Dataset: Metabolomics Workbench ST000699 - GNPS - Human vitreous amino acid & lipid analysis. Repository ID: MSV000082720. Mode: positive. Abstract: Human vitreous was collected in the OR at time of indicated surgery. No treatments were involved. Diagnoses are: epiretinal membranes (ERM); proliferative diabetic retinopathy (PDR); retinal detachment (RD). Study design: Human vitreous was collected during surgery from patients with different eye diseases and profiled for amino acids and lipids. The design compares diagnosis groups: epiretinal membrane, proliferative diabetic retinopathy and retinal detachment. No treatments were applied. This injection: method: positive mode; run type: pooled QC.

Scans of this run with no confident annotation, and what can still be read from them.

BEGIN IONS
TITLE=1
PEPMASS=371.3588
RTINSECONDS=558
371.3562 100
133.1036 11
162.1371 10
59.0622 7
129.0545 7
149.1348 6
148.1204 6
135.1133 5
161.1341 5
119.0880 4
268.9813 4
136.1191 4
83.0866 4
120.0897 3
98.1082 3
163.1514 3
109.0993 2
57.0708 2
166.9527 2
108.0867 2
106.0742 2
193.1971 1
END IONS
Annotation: By mass alone: 83.0866 C6H11+, 57.0708 C4H9+. Formula: undetermined. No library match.

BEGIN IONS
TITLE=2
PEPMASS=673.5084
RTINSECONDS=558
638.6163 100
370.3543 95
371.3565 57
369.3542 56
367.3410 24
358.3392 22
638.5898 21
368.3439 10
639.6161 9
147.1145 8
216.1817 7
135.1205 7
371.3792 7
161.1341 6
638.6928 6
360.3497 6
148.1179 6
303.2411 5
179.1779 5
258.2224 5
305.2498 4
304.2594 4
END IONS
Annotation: Likely inorganic or metal-containing ion. A better scan would help confirm this.

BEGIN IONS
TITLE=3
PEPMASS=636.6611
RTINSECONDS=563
636.6629 100 precursor
618.6545 38 C42H84NO+ loss of H2O
268.2995 31 C18H38N+
368.3907 9 C24H50NO+
286.3107 7 C18H40NO+
556.4603 4
619.5331 4
601.5219 1
END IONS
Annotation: Tentatively N-[(2S,3R)-3-hydroxyoctadecan-2-yl]tetracosanamide, CCCCCCCCCCCCCCCCCCCCCCCC(=O)NC(C)C(O)CCCCCCCCCCCCCCC or a related isomer (C42H85NO2, [M+H]+).
Structure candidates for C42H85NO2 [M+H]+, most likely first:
N-[(2S,3R)-3-hydroxyoctadecan-2-yl]tetracosanamide, CCCCCCCCCCCCCCCCCCCCCCCC(=O)NC(C)C(O)CCCCCCCCCCCCCCC 53%
N-(1-hydroxyoctadecan-2-yl)tetracosanamide, CCCCCCCCCCCCCCCCCCCCCCCC(=O)NC(CO)CCCCCCCCCCCCCCCC 5%
none of these 42%

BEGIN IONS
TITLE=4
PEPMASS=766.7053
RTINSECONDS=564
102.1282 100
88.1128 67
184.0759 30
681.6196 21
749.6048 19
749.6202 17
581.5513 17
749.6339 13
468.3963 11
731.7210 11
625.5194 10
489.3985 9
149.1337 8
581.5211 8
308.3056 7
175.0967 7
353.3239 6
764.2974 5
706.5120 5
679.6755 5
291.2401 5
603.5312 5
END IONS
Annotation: By mass alone: 149.1337 C11H17+, 102.1282 C6H16N+, 88.1128 C5H14N+. Formula: undetermined. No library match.

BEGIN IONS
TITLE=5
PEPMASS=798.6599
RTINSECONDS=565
798.6669 100 precursor
575.5017 74 C37H67O4+
391.2833 40 C24H39O4+
525.3936 27 C34H53O4+
501.3936 23 C32H53O4+
149.0243 7 C8H5O3+
279.1624 6
161.1297 3
167.0306 3
713.5953 2
END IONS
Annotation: Best ion formula, uncertain: C50H88NO6+.

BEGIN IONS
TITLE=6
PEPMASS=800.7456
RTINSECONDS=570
782.7372 100 C52H96NO3+ loss of H2O
800.7449 37 precursor
502.4970 20 C34H64NO+
264.2683 20 C18H34N+
718.6025 14
599.5005 6
392.2889 5
520.5073 5 C34H66NO2+
783.6548 3
479.4104 3
518.4935 3
END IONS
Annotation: Ion C52H98NO4+, likely [M+H]+ of C52H97NO4; structure open.
Structure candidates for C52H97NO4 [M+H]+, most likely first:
CCCCCC=CCC=CCCCCCCCC(=O)OCC(NC(=O)CCCCCCCCCCCCCCC)C(O)C=CCCCCCCCCCCCCC (in silico) 18%
none of these 82%

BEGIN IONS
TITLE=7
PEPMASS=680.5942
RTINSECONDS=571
369.3521 100 C27H45+
663.5713 45 C45H75O3+ loss of NH3
295.2271 31 C18H31O3+
277.2163 12 C18H29O2+
663.4530 7
END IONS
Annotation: Tentatively CCCc1oc(CCCCCCCCC(=O)OC2CCC3(C)C(=CCC4C3CCC3(C)C(C(C)CCCC(C)C)CCC43)C2)c(C)c1C or a related isomer (C45H74O3, [M+NH4]+). Class: Steroids and steroid derivatives.
Structure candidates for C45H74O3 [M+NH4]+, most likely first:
CCCCCc1oc(CCCCCCC(=O)OC2CCC3(C)C(=CCC4C3CCC3(C)C(C(C)CCCC(C)C)CCC43)C2)c(C)c1C 14%
CCCc1oc(CCCCCCCCC(=O)OC2CCC3(C)C(=CCC4C3CCC3(C)C(C(C)CCCC(C)C)CCC43)C2)c(C)c1C 10%
none of these 76%

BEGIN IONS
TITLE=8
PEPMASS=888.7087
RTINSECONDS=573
871.7370 100
615.4976 80 C39H67O5+
575.5032 79 C37H67O4+
589.4817 50 C37H65O5+
577.5170 42 C37H69O4+
591.4966 27 C37H67O5+
853.7254 22
601.5180 13 C39H69O4+
569.4543 12 C37H61O4+
603.5300 12
597.4910 11 C39H65O4+
543.4354 10
573.4895 9 C37H65O4+
277.2177 8 C18H29O2+
571.4702 8 C37H63O4+
551.5022 6 C35H67O4+
617.5203 6
587.4692 5 C37H63O5+
313.2726 5 C19H37O3+
576.5035 5 C36H66NO4+
599.5014 5 C39H67O4+
621.4847 5 C41H65O4+
END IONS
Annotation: The ion is C57H94NO6+. Class: Glycerolipids.

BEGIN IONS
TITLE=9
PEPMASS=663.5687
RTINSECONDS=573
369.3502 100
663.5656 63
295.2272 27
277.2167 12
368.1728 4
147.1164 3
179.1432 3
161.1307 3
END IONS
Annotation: Ranked ion formulas (unconfirmed): C40H75N2O5+, score 0.14. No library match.

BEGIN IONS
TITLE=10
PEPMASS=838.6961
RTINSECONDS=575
838.6906 100 precursor
565.4835 13 C35H65O5+
761.5013 10
773.5416 9
493.4213 7
791.5490 6
551.4984 5
599.5040 5 C39H67O4+
517.4246 5 C33H57O4+
565.4340 5 C33H59NO6+•
821.6921 4 C53H91NO5+•
821.6647 4 C53H89O6+ loss of NH3
623.4960 4 C40H65NO4+•
571.4810 4
601.5160 4 C39H69O4+
547.4789 3
523.4744 3 C33H63O4+
593.5088 3
543.4542 3
313.2694 3
541.4312 3
519.4548 2 C37H59O+
END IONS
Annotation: Best ion formula, uncertain: C53H92NO6+. A better scan would help confirm this.

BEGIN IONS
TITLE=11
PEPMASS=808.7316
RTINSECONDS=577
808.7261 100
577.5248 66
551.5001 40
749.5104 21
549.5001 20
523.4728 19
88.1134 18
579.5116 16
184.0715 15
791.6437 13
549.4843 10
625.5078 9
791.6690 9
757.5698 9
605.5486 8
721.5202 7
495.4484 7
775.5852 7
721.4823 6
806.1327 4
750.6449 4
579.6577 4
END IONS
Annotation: Best ion formula, uncertain: C50H98NO6+. A better scan would help confirm this.

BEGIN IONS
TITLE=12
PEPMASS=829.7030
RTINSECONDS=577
829.7074 100 precursor
532.4465 8
547.5154 6 C39H65N+•
598.4851 6 C38H64NO4+
534.4503 5 C33H60NO4+
586.4806 5 C37H64NO4+
560.4711 5 C35H62NO4+
812.6612 4
769.6295 4
812.6910 3
534.4633 3
531.4423 3 C34H59O4+
600.5200 3 C35H70NO6+
534.4985 2
533.4409 2
547.4664 2 C30H63N2O6+
547.5490 2 C37H71O2+
543.4418 2 C35H59O4+
533.4663 2
811.7826 1
569.4531 1 C32H61N2O6+
59.0627 1
END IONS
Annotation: Best ion formula, uncertain: C51H93N2O6+. This ion alone may not settle the call.

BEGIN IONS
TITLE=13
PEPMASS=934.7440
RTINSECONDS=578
934.7548 100 precursor
623.5029 32 C41H67O4+
625.5181 18 C41H69O4+
917.7184 10 C59H97O7+ loss of NH3
917.7544 4 C59H99NO6+•
647.5050 3 C43H67O4+
339.2926 3
770.6353 3 C48H84NO6+
621.4957 3
649.5115 2
615.4874 2
874.7312 2 C57H96NO5+ loss of C2H4O2
599.5031 2 C39H67O4+
899.7947 2
621.4703 2 C37H65O7+
603.5266 1
874.5469 1
613.4802 1 C39H65O5+
874.5867 1
916.8235 1
899.7149 1
874.4557 1
END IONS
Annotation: Ion C59H100NO7+, likely [M+NH4]+ of C59H96O7; structure open. Class: Glycerolipids.

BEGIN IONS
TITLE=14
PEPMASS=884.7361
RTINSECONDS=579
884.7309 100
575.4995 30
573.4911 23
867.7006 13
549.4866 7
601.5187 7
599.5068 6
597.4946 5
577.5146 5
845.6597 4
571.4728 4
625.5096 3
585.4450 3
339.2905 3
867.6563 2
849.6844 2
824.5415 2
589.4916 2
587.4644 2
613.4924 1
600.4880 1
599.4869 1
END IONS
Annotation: The ion is C55H98NO7+.

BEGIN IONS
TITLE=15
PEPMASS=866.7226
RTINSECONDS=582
866.7183 100 precursor
849.6915 11
571.4660 11
573.4854 9 C37H65O4+
569.4564 8 C37H61O4+
595.4721 7 C39H63O4+
545.4550 6 C35H61O4+
547.4707 4 C35H63O4+
599.5037 4 C39H67O4+
597.4873 3 C39H65O4+
337.2724 1 C21H37O3+
623.5030 1 C41H67O4+
621.4883 1 C41H65O4+
593.5012 1
831.6854 1 C55H91O5+ loss of H2O + NH3
519.4410 1 C33H59O4+
567.4361 1
593.4482 1
593.5239 1
311.2566 1 C19H35O3+
551.5056 1 C35H67O4+
649.5162 1 C43H69O4+
END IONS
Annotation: The ion is C55H96NO6+. Class: Glycerolipids.

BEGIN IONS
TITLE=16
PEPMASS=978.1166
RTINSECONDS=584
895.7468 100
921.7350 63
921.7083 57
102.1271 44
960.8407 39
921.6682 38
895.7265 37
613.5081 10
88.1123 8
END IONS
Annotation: By mass alone: 102.1271 C6H16N+, 88.1123 C5H14N+. Formula: undetermined. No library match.

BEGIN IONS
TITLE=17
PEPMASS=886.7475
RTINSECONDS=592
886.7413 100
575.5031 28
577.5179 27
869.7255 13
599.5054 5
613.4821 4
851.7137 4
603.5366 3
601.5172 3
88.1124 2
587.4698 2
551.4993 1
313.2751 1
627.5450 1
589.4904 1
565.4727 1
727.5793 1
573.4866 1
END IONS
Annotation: Neutral losses: NH3 to 869.7255, H2O + NH3 to 851.7137. By mass alone: 88.1124 C5H14N+. Formula: undetermined. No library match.

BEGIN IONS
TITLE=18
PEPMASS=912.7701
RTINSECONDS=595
912.7594 100 precursor
601.5181 31 C39H69O4+
603.5329 20 C39H71O4+
895.7385 11 C57H99O7+ loss of NH3
577.5173 7 C37H69O4+
625.5148 6
599.5017 4 C39H67O4+
613.4863 3 C39H65O5+
339.2891 2 C21H39O3+
877.7249 2 C57H97O6+ loss of H2O + NH3
575.5050 2 C37H67O4+
575.4792 2
894.8588 2
88.1137 2
639.4904 1
277.2162 1
627.5350 1
END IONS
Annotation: Best ion formula, uncertain: C57H102NO7+.

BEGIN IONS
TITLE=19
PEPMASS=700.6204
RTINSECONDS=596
367.3390 100 C27H43+
700.6237 92 precursor
385.3469 38 C27H45O+
403.3563 33 C27H47O2+
369.3477 10
602.5260 7
215.1773 7
255.2104 6 C19H27+
159.1172 6 C12H15+
299.2746 6 C22H35+
173.1324 6 C13H17+
193.1937 6
175.1444 5
315.3052 3
385.3767 3
213.1670 3
135.1209 3
END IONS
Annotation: Best ion formula, uncertain: C45H82NO4+.
Structure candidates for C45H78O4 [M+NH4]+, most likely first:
CCCCCCCCC1OC1CCCCCCCC(=O)OC1CCC2(C)C3CCC4(C)C(C(C)CCCC(C)C)CCC4C3CC3OC32C1 13%
CCCCCCC(O)CC=CCCCCCCCC(=O)OC1CC(O)CC2=CCC3C4CCC(C(C)CCCC(C)C)C4(C)CCC3C21C 11%
CCCCCC=CCC=CCCCCCCCC(=O)OC1CCC2(C)C3CCC4(C)C(C(C)CCCC(C)C)CCC4C3CC(O)C2(O)C1 (in silico) 5%
CCCCCC=CCC=CCCCCCCCC(=O)OC1CC2C3CCC(C(C)CCCC(C)C)C3(C)CCC2C2(C)CCC(O)CC12O (in silico) 3%
none of these 68%

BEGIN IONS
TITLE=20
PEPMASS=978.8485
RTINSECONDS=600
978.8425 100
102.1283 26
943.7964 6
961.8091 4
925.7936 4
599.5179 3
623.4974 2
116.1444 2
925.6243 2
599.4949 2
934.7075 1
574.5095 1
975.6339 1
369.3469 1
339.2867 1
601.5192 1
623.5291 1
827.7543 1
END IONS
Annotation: By mass alone: 116.1444 C7H18N+, 102.1283 C6H16N+. Formula: undetermined. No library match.

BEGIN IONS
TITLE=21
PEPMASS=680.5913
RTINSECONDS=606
369.3510 100 C27H45+
663.5760 19 C45H75O3+ loss of NH3
663.4484 14
295.2267 4 C18H31O3+
551.3243 3
END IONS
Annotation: Tentatively CCCc1oc(CCCCCCCCC(=O)OC2CCC3(C)C(=CCC4C3CCC3(C)C(C(C)CCCC(C)C)CCC43)C2)c(C)c1C or a related isomer (C45H74O3, [M+NH4]+). Class: Steroids and steroid derivatives.

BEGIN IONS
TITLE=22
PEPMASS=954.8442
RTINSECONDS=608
954.8467 100 precursor
102.1282 29
937.7337 4
88.1119 3
937.7892 3
937.7521 2
561.5032 2
599.5044 2 C39H67O4+
919.8387 1
561.4767 1
598.4940 1
597.4887 1 C39H65O4+
371.0894 1
573.4911 1 C37H65O4+
879.7420 1
877.5970 1
430.0928 1
60.0837 1
END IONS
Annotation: Best ion formula, uncertain: C61H112NO6+. A better scan would help confirm this.
